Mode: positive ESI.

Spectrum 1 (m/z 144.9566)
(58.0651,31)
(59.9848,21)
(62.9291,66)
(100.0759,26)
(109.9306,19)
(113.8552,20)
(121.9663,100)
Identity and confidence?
Likely inorganic or metal-containing ion. The spectrum may be mixed. It comes off at 395 s. CE 50.

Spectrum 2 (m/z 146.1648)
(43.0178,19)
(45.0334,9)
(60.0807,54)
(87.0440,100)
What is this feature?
Composition C7H20N3+; not identified further. The spectrum may be mixed. It comes off at 390 s. CE 50.

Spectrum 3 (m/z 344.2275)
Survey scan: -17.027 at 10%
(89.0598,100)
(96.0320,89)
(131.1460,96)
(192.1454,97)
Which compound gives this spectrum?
[M+NH4]+ of C14H30O8; best candidate, uncertain: heptaethylene glycol, OCCOCCOCCOCCOCCOCCOCCO. It comes off at 389 s. CE 50.

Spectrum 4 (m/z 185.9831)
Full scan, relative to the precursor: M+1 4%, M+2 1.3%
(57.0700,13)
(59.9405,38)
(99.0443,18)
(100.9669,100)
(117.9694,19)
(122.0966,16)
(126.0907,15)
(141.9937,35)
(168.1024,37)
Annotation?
Likely inorganic or metal-containing ion. It comes off at 391 s. CE 50.

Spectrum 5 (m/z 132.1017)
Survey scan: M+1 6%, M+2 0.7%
(44.0495,7) C2H6N+ (loss of C4H8O2)
(69.0698,10) C5H9+ (loss of CH5NO2)
(86.0963,100) C5H12N+ (loss of CH2O2)
(132.1022,5) C6H14NO2+ precursor
What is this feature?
[M+H]+ of C6H13NO2; probably Leucine, CC(C)CC(N)C(=O)O or a near isomer. Class: Carboxylic acids and derivatives. It comes off at 392 s. CE 50.
Structure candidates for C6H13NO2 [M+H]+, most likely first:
  Leucine, CC(C)CC(N)C(=O)O, p=0.82
  other, p=0.18

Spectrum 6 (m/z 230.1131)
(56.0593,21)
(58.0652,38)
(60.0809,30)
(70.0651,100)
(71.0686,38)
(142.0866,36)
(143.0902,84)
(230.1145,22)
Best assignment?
Low-mass fragments fit 70.0651 C4H8N+, 60.0809 C3H10N+, 58.0652 C3H8N+. The spectrum may be mixed. It comes off at 396 s. CE 50.

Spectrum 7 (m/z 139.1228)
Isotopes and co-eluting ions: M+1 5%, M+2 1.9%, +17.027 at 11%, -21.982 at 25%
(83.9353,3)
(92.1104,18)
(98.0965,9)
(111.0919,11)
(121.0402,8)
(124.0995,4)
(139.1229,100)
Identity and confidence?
Composition C8H15N2+; not identified further. It comes off at 396 s. CE 50.

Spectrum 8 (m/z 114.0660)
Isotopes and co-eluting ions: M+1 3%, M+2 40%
(44.0494,100) C2H6N+ (loss of C2H2N2O)
(55.0079,6)
(72.0808,23)
(114.0659,95) C4H8N3O+ precursor
Identity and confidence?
C4H8N3O+; most likely C4H7N3O as [M+H]+. No structure assigned. It comes off at 397 s. CE 50.
Structure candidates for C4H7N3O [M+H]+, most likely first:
  Creatinine, CN1CC(=O)NC1=N, p=0.34
  other, p=0.66

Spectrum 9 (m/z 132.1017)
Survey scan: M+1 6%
(44.0494,9) C2H6N+ (loss of C4H8O2)
(69.0698,9) C5H9+ (loss of CH5NO2)
(86.0963,100) C5H12N+ (loss of CH2O2)
(132.1018,6) C6H14NO2+ precursor
Annotation?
[M+H]+ of C6H13NO2; probably Leucine, CC(C)CC(N)C(=O)O or a near isomer. It comes off at 397 s. CE 50.
Structure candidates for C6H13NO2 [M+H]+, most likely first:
  Leucine, CC(C)CC(N)C(=O)O, p=0.82
  other, p=0.18

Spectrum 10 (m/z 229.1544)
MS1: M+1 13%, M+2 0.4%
(58.0650,9) C3H8N+ (loss of C8H13NO3)
(59.0728,2)
(60.0807,8) C3H10N+ (loss of C8H11NO3)
(70.0651,43) C4H8N+ (loss of C7H13NO3)
(114.0551,4) C5H8NO2+ (loss of C6H13NO)
(114.0910,2) C6H12NO+ (loss of C5H9NO2)
(124.0754,4) C7H10NO+ (loss of C4H11NO2)
(142.0861,37) C7H12NO2+ (loss of C4H9NO)
(229.1545,100) C11H21N2O3+ precursor
Best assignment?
[M]+ of C11H21N2O3; best candidate, uncertain: Tmap, CC(C(=O)N1CCCC1C(=O)[O-])[N+](C)(C)C. Class: Carboxylic acids and derivatives. It comes off at 396 s. CE 50.
Structure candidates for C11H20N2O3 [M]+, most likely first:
  Tmap, CC(C(=O)N1CCCC1C(=O)[O-])[N+](C)(C)C, p=0.70
  other, p=0.30

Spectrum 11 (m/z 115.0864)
(50.9147,6)
(55.0544,22) C4H7+ (loss of CH4N2O)
(70.0653,27) C4H8N+ (loss of CH3NO)
(72.0807,100) C4H10N+ (loss of HNCO)
(115.0862,15) C5H11N2O+ precursor
What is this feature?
C5H11N2O+; most likely C5H10N2O as [M+H]+. No structure assigned. The spectrum may be mixed. It comes off at 391 s. CE 50.

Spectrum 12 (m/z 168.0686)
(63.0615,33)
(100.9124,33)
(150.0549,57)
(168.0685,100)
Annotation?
Composition C5H14NO3S+; not identified further. A better scan would help confirm this. The spectrum may be mixed. It comes off at 390 s. CE 50.

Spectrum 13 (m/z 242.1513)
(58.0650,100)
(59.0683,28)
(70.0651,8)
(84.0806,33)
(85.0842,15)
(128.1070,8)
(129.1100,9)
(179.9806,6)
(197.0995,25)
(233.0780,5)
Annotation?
Low-mass fragments fit 128.1070 C7H14NO+, 84.0806 C5H10N+, 70.0651 C4H8N+, 58.0650 C3H8N+. The spectrum may be mixed. It comes off at 392 s. CE 50.

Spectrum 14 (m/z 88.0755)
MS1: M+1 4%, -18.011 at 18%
(43.0179,18) C2H3O+ (loss of C2H7N)
(70.0651,53) C4H8N+ (loss of H2O)
(81.9052,9)
(88.0756,100) C4H10NO+ precursor
Identity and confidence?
C4H10NO+; most likely C4H9NO as [M+H]+. No structure assigned. It comes off at 393 s. CE 50.
Structure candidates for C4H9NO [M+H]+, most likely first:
  2-(1-Aziridinyl)ethanol, OCCN1CC1, p=0.16
  1-(methylamino)prop-2-en-1-ol, C=CC(O)NC, p=0.03
  other, p=0.81

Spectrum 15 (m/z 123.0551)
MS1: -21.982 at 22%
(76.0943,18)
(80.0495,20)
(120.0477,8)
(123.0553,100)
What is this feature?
C6H7N2O+; most likely C6H6N2O as [M+H]+. No structure assigned. It comes off at 389 s. CE 50.

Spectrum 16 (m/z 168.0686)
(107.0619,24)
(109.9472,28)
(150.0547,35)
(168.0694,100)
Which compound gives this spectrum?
Composition C5H14NO3S+; not identified further. A better scan would help confirm this. The spectrum may be mixed. It comes off at 395 s. CE 50.

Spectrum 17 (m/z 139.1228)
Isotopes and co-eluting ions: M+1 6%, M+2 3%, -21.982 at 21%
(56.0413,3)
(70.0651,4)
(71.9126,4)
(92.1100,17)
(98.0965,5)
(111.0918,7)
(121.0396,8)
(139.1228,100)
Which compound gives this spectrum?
Composition C8H15N2+; not identified further. It comes off at 392 s. CE 50.

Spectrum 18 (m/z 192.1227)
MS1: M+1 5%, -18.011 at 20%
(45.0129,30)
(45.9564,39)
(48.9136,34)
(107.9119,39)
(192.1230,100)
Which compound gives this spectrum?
Tentative composition C8H18NO4+. Some main peaks are unassigned, so the spectrum may be mixed. It comes off at 393 s. CE 50.

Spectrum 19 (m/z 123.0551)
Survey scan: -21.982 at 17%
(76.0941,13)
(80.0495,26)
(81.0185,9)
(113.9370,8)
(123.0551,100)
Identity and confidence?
C6H7N2O+; most likely C6H6N2O as [M+H]+. No structure assigned. It comes off at 394 s. CE 50.

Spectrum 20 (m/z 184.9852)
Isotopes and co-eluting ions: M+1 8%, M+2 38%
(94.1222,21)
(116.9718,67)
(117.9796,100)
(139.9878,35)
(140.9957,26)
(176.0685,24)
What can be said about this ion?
Likely inorganic or metal-containing ion. It comes off at 393 s. CE 50.

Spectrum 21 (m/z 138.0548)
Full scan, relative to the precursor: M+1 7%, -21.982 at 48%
(45.0681,4)
(94.0650,10) C6H8N+ (loss of CO2)
(138.0549,100) C7H8NO2+ precursor
Annotation?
Composition C7H8NO2+; not identified further. A better scan would help confirm this. It comes off at 391 s. CE 50.

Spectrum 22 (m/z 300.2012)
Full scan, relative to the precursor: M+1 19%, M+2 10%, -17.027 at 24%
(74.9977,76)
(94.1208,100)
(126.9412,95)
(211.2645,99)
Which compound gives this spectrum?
Composition C12H30NO7+; not identified further. A better scan would help confirm this. Some main peaks are unassigned, so the spectrum may be mixed. It comes off at 392 s. CE 50.

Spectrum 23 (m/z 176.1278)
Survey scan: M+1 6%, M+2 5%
(45.0335,24) C2H5O+ (loss of C6H13NO2)
(58.0648,18) C3H8N+ (loss of C5H10O3)
(63.9928,13)
(100.1118,18) C6H14N+ (loss of C2H4O3)
(115.0883,21)
(176.1278,100) C8H18NO3+ precursor
Which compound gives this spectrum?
Tentative composition C8H18NO3+. It comes off at 391 s. CE 50.
Structure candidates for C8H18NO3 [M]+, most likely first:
  3-methoxycarbonyloxypropyl(trimethyl)azanium, COC(=O)OCCC[N+](C)(C)C, p=0.13
  other, p=0.87

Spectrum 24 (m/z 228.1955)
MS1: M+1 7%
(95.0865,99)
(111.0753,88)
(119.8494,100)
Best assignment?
Tentative composition C13H26NO2+. It comes off at 390 s. CE 50.

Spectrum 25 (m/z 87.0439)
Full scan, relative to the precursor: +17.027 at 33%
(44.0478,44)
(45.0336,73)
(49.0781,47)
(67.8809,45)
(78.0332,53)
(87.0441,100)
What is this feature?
C4H7O2+; most likely C4H6O2 as [M+H]+. No structure assigned. Some main peaks are unassigned, so the spectrum may be mixed. It comes off at 390 s. CE 50.

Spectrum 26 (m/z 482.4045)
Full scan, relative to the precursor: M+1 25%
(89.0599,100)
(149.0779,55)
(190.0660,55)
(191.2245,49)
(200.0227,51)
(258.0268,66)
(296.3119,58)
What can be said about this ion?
Tentative composition C25H56NO7+. A better scan would help confirm this. Some main peaks are unassigned, so the spectrum may be mixed. It comes off at 395 s. CE 50.

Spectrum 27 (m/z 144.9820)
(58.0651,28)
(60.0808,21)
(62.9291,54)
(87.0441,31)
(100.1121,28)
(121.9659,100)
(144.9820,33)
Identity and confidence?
Likely inorganic or metal-containing ion. A better scan would help confirm this. The spectrum may be mixed. It comes off at 393 s. CE 50.

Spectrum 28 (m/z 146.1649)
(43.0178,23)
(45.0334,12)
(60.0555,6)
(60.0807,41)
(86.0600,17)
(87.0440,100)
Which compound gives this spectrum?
Composition C7H20N3+; not identified further. The spectrum may be mixed. It comes off at 396 s. CE 50.

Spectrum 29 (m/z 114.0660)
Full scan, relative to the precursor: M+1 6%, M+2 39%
(44.0494,75) C2H6N+ (loss of C2H2N2O)
(72.0807,15)
(86.0599,6)
(86.0714,10) C3H8N3+ (loss of CO)
(114.0659,100) C4H8N3O+ precursor
Identity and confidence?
[M+H]+ of C4H7N3O, probably Creatinine, CN1CC(=O)NC1=N. It comes off at 391 s. CE 50.
Structure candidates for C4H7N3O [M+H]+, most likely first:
  Creatinine, CN1CC(=O)NC1=N, p=0.87
  other, p=0.13

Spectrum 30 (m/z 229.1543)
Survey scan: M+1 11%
(58.0651,8) C3H8N+ (loss of C8H13NO3)
(59.0730,2)
(60.0807,8) C3H10N+ (loss of C8H11NO3)
(70.0651,43) C4H8N+ (loss of C7H13NO3)
(114.0544,4) C5H8NO2+ (loss of C6H13NO)
(114.0915,2) C6H12NO+ (loss of C5H9NO2)
(124.0758,4) C7H10NO+ (loss of C4H11NO2)
(142.0862,35) C7H12NO2+ (loss of C4H9NO)
(229.1546,100) C11H21N2O3+ precursor
Identity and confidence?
[M]+ of C11H21N2O3; best candidate, uncertain: Tmap, CC(C(=O)N1CCCC1C(=O)[O-])[N+](C)(C)C. Class: Carboxylic acids and derivatives. It comes off at 391 s. CE 50.
Structure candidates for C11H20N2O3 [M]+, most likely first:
  Tmap, CC(C(=O)N1CCCC1C(=O)[O-])[N+](C)(C)C, p=0.70
  other, p=0.30

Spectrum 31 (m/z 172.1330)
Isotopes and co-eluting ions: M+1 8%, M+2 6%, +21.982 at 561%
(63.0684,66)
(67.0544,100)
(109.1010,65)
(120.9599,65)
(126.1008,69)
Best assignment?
Composition C9H18NO2+; not identified further. It comes off at 396 s. CE 50.

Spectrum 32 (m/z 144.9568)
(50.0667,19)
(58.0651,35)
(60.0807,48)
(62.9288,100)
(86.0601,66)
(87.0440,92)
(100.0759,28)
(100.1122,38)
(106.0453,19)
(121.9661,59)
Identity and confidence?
Likely inorganic or metal-containing ion. A better scan would help confirm this. The spectrum may be mixed. It comes off at 389 s. CE 50.

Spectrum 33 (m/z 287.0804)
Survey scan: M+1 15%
(79.0540,25) C6H7+
(97.0053,45) CH6O3P+ (loss of C8H15O3P)
(169.0092,27)
(169.0304,23)
(177.0679,100) C7H14O3P+ (loss of C2H7O3P)
(180.0810,54)
Identity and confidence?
[M+H]+ of C9H20O6P2; best candidate, uncertain: CCC1(COP(C)(=O)OC)COP(C)(=O)OC1. A better scan would help confirm this. It comes off at 393 s. CE 50.
Structure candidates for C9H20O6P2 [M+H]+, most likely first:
  CCC1(COP(C)(=O)OC)COP(C)(=O)OC1, p=0.65
  other, p=0.35

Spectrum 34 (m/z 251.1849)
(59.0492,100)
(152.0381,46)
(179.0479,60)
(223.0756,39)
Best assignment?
Tentative composition C12H27O5+. A better scan would help confirm this. The spectrum may be mixed. It comes off at 394 s. CE 50.

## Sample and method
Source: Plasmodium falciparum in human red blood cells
Acquired on: Thermo Orbitrap Exploris 240
Strain: PfD7-GFP
Dose: 41 µM
Material: red blood cells
Health: infected
Time: 12 h
Sample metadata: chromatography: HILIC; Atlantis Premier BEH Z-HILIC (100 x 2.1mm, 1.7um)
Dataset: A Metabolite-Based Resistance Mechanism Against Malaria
